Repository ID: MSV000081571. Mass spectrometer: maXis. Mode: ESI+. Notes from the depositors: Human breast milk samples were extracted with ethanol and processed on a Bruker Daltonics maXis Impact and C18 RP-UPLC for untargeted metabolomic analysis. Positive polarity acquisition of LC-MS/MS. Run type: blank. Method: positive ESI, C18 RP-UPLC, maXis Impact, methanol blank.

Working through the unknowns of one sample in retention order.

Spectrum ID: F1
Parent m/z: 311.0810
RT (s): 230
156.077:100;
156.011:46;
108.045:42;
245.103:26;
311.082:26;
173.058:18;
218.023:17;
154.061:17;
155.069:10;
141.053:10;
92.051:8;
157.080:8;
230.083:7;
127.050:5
Likely Sulfadimethoxine, COc1cc(NS(=O)(=O)c2ccc(N)cc2)nc(OC)n1 (C12H14N4O4S, [M+H]+). Class: Benzene and substituted derivatives.
Chance of each structure for C12H14N4O4S [M+H]+: Sulfadimethoxine, COc1cc(NS(=O)(=O)c2ccc(N)cc2)nc(OC)n1, p=78% | sulphamoprine, COc1cc(OC)nc(NS(=O)(=O)c2ccc(N)cc2)n1, p=9% | Sulfadoxine, COc1ncnc(NS(=O)(=O)c2ccc(N)cc2)c1OC, p=5% | other, p=8%

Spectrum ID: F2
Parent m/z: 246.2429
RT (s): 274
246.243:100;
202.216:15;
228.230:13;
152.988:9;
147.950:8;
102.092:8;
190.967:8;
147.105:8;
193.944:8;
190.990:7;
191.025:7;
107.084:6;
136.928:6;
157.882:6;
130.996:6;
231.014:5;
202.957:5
Composition C14H32NO2+; not identified further.

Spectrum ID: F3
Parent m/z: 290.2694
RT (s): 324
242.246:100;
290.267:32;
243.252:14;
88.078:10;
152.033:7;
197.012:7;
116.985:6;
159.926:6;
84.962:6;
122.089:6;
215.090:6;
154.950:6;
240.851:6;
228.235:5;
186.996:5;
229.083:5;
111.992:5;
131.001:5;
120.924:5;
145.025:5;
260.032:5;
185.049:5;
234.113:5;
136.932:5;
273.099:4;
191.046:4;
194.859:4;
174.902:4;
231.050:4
Best ion formula, uncertain: C16H36NO3+. A better scan would help confirm this.

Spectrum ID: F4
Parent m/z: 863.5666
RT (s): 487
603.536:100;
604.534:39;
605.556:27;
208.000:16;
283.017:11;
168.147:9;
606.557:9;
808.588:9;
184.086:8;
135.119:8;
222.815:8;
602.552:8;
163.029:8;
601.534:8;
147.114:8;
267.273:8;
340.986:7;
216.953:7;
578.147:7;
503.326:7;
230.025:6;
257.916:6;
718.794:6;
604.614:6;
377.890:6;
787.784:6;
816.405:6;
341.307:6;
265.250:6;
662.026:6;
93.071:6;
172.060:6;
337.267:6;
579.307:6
Likely formula C45H83O13P ([M+H]+, ion C45H84O13P+). Class: Glycerophospholipids.

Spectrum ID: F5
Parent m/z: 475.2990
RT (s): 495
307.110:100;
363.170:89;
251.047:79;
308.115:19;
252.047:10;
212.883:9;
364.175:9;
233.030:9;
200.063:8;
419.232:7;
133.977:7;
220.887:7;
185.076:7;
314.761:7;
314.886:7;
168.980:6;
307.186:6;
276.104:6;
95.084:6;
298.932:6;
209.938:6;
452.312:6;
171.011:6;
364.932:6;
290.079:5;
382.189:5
Tentatively bis(2,4-ditert-butylphenyl) hydrogen phosphate, CC(C)(C)c1ccc(OP(=O)(O)Oc2ccc(C(C)(C)C)cc2C(C)(C)C)c(C(C)(C)C)c1 (C28H43O4P, [M+H]+). Class: Organic phosphoric acids and derivatives. A better scan would help confirm this.
Chance of each structure for C28H43O4P [M+H]+: bis(2,4-ditert-butylphenyl) hydrogen phosphate, CC(C)(C)c1ccc(OP(=O)(O)Oc2ccc(C(C)(C)C)cc2C(C)(C)C)c(C(C)(C)C)c1, p=53% | other, p=47%

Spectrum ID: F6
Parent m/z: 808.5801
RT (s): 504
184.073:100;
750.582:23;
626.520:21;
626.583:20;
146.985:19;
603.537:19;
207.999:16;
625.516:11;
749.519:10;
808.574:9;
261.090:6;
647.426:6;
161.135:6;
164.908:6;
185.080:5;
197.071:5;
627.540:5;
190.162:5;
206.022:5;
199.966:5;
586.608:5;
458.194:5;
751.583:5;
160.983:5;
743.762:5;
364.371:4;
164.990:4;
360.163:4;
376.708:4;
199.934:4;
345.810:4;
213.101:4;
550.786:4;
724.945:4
Best ion formula, uncertain: C44H84NNaO8P+. Class: Glycerophospholipids.

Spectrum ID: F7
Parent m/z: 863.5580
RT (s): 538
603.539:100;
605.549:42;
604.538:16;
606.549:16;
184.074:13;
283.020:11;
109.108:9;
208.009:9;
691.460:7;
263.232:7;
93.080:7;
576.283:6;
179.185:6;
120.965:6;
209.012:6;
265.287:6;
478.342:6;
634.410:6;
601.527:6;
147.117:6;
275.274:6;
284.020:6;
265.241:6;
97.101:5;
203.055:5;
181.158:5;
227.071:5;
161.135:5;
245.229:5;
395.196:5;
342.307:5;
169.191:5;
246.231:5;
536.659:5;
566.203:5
By mass alone: 147.117 C11H15+, 97.101 C7H13+.

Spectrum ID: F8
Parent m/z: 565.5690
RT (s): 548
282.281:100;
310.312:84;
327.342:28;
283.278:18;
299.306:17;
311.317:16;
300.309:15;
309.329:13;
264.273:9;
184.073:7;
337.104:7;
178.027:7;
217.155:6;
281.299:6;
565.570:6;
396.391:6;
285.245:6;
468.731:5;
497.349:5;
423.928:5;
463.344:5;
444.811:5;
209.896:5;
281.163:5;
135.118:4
Composition C36H73N2O2+; not identified further. A better scan would help confirm this.

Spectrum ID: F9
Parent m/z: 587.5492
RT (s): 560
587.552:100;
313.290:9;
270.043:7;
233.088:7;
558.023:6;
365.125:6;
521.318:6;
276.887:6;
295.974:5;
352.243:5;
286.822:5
Composition C36H72N2NaO2+; not identified further. This ion alone may not settle the call.

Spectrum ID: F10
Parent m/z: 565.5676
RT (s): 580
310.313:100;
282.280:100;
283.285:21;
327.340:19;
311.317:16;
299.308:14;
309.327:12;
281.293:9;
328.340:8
Composition C36H73N2O2+; not identified further. A better scan would help confirm this.

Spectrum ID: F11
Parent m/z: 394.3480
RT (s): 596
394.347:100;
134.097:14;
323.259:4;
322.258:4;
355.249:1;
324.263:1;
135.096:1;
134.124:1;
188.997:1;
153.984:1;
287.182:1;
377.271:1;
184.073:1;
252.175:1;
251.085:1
[M+H]+ of C28H43N; a weak lead is DODPA, CC(C)(C)CC(C)(C)c1ccc(Nc2ccc(C(C)(C)CC(C)(C)C)cc2)cc1 or something close to it. A better scan would help confirm this.
Chance of each structure for C28H43N [M+H]+: DODPA, CC(C)(C)CC(C)(C)c1ccc(Nc2ccc(C(C)(C)CC(C)(C)C)cc2)cc1, p=43% | CCC(C)CC(C)(C)c1ccc(Nc2ccc(C(C)(C)CC(C)(C)C)cc2)cc1, p=6% | other, p=51%

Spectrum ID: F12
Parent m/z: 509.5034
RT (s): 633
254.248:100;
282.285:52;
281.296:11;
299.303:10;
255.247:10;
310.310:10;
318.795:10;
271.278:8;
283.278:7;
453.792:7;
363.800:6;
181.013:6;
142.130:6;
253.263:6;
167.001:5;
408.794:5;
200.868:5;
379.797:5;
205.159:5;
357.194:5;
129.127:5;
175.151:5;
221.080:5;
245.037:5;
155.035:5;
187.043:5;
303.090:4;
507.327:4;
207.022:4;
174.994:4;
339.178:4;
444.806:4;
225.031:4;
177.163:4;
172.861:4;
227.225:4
Best ion formula, uncertain: C32H65N2O2+.
Chance of each structure for C32H64N2O2 [M+H]+: N-[2-(tetradecanoylamino)ethyl]hexadecanamide, CCCCCCCCCCCCCCCC(=O)NCCNC(=O)CCCCCCCCCCCCC, p=7% | N-[4-(tetradecanoylamino)butyl]tetradecanamide, CCCCCCCCCCCCCC(=O)NCCCCNC(=O)CCCCCCCCCCCCC, p=5% | other, p=88%

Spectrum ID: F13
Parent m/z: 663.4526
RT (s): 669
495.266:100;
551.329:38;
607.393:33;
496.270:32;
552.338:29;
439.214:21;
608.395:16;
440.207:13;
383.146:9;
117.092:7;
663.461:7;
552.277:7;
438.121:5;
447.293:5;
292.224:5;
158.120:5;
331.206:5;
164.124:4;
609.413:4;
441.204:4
Likely Tris(2,4-di-tert-butylphenyl)phosphate, CC(C)(C)c1ccc(OP(=O)(Oc2ccc(C(C)(C)C)cc2C(C)(C)C)Oc2ccc(C(C)(C)C)cc2C(C)(C)C)c(C(C)(C)C)c1 (C42H63O4P, [M+H]+). Class: Organic phosphoric acids and derivatives.
Chance of each structure for C42H63O4P [M+H]+: Tris(2,4-di-tert-butylphenyl)phosphate, CC(C)(C)c1ccc(OP(=O)(Oc2ccc(C(C)(C)C)cc2C(C)(C)C)Oc2ccc(C(C)(C)C)cc2C(C)(C)C)c(C(C)(C)C)c1, p=80% | other, p=20%

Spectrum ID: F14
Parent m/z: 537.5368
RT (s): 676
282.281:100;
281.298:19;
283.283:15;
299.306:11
Composition C34H69N2O2+; not identified further. A better scan would help confirm this.

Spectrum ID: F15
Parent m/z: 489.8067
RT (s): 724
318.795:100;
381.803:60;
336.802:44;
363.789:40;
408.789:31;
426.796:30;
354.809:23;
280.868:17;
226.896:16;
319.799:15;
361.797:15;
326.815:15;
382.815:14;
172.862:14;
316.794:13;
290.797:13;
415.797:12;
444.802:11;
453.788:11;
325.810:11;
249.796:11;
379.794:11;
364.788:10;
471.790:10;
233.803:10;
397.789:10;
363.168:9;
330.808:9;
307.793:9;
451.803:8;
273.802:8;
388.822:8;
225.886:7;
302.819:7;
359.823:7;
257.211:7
Likely inorganic or metal-containing ion.

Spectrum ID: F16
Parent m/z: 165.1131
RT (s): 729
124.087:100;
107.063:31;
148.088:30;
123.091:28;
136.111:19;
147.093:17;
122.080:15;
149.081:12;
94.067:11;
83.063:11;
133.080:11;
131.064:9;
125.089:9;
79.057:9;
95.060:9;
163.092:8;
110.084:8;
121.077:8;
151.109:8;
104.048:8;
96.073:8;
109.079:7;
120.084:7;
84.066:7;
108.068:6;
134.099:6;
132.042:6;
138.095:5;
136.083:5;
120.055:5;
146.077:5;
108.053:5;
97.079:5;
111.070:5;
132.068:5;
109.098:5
Best ion formula, uncertain: C8H13N4+.
